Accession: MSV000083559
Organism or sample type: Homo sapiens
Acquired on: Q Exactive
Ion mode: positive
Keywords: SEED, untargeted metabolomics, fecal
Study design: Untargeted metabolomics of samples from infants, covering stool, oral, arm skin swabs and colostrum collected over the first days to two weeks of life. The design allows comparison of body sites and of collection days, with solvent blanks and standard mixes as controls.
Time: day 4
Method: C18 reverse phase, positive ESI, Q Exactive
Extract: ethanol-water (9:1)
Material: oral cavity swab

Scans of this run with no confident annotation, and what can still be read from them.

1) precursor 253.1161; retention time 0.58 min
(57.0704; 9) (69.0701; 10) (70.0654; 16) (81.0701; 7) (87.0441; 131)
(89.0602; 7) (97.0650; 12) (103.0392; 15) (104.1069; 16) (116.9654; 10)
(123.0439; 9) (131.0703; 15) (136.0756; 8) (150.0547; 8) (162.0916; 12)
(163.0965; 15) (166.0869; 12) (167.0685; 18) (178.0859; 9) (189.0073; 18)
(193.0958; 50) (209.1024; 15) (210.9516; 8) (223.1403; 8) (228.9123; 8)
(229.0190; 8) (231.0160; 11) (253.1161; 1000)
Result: Tentative composition C10H18N2NaO4+. (p = 0.67).
Annotated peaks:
- 57.0704: C4H9+
- 69.0701: C5H9+
- 70.0654: C4H8N+
- 81.0701: C6H9+
- 87.0441: C4H7O2+
- 89.0602: C4H9O2+
- 97.0650: C6H9O+
- 103.0392: C4H7O3+
- 104.1069: C5H14NO+
- 123.0439: C7H7O2+
- 131.0703: C6H11O3+
- 136.0756: C8H10NO+
- 150.0547: C8H8NO2+
- 162.0916: C10H12NO+
- 163.0965: C7H15O4+
- 166.0869: C9H12NO2+
- 167.0685: C7H12NaO3+
- 178.0859: C10H12NO2+
- 193.0958: C8H14N2NaO2+
- 253.1161: precursor

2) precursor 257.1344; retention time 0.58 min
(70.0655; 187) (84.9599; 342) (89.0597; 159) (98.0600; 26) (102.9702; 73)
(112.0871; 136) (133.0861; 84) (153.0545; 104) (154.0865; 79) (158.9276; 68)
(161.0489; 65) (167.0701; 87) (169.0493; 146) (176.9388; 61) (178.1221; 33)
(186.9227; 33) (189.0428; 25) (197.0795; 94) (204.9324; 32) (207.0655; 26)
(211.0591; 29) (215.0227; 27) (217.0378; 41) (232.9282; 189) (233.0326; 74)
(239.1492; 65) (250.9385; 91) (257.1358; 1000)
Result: Low-mass fragments fit 89.0597 C4H9O2+. Commonly read as 89.0597 (polyethylene glycol unit), though other structures fit.

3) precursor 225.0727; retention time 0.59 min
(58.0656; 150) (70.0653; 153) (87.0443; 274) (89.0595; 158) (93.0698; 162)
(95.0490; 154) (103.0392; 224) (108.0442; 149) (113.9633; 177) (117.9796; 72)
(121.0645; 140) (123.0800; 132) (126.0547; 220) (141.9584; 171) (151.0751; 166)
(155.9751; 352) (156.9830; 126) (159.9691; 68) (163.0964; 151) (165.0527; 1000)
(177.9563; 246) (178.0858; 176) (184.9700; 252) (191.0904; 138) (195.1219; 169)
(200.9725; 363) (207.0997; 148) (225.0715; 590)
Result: Neutral losses: C2H4O2 to 165.0527. Low-mass fragments fit 103.0392 C4H7O3+, 93.0698 C7H9+, 89.0595 C4H9O2+, 87.0443 C4H7O2+. Commonly read as 89.0595 (polyethylene glycol unit), though other structures fit.

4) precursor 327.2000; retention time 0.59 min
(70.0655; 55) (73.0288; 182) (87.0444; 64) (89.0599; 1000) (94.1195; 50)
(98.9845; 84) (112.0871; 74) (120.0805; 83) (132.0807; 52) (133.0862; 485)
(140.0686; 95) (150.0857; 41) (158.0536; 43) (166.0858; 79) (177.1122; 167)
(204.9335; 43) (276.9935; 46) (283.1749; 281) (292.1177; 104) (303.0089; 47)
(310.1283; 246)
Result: [M+H]+ of C14H30O8, probably heptaethylene glycol, OCCOCCOCCOCCOCCOCCOCCO. A better scan would help confirm this. (p = 0.74).
Chance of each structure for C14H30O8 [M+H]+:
- heptaethylene glycol, OCCOCCOCCOCCOCCOCCOCCO: 0.74
- none of these: 0.26
Annotated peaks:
- 73.0288: C3H5O2+
- 87.0444: C4H7O2+
- 89.0599: C4H9O2+
- 133.0862: C6H13O3+
- 177.1122: C8H17O4+
- 283.1749: C12H27O7+

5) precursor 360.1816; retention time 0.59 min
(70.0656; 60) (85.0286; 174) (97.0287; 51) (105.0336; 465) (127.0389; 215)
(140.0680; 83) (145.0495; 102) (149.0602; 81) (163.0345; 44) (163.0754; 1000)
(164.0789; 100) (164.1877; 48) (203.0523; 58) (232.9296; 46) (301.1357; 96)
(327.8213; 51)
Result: Tentative composition C20H26NO5+. A better scan would help confirm this. (p = 0.90).
Annotated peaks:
- 70.0656: C4H8N+
- 85.0286: C4H5O2+
- 97.0287: C5H5O2+
- 105.0336: C7H5O+
- 127.0389: C6H7O3+
- 145.0495: C6H9O4+
- 149.0602: C9H9O2+
- 163.0754: C10H11O2+

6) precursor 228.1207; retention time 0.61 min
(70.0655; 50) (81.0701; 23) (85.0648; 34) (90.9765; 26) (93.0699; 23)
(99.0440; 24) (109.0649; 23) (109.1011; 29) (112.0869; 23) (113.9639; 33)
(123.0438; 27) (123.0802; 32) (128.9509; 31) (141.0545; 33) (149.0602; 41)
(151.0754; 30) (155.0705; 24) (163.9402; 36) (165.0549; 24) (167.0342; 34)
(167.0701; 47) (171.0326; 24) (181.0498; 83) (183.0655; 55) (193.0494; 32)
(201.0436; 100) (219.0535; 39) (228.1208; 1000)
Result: Ion C9H19NNaO4+, likely [M+Na]+ of C9H19NO4; structure open.

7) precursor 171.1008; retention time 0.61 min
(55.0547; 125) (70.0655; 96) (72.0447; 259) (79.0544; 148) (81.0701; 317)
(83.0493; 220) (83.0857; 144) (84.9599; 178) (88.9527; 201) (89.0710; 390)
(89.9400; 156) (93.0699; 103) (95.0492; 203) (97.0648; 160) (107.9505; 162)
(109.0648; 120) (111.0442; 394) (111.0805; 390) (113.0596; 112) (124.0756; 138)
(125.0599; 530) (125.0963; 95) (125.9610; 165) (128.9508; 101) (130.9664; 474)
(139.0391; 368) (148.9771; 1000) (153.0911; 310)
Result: Ion C9H15O3+, likely [M+H]+ of C9H14O3; structure open.

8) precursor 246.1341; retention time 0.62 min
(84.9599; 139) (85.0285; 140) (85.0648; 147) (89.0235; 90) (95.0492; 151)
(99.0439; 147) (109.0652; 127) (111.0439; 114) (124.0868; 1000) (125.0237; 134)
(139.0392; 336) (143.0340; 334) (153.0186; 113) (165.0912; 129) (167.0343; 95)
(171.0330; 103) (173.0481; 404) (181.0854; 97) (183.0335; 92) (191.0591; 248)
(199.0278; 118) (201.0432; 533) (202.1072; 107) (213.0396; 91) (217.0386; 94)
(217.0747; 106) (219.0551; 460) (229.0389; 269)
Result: Ion C11H20NO5+, likely [M+NH4]+ of C11H16O5; structure open.
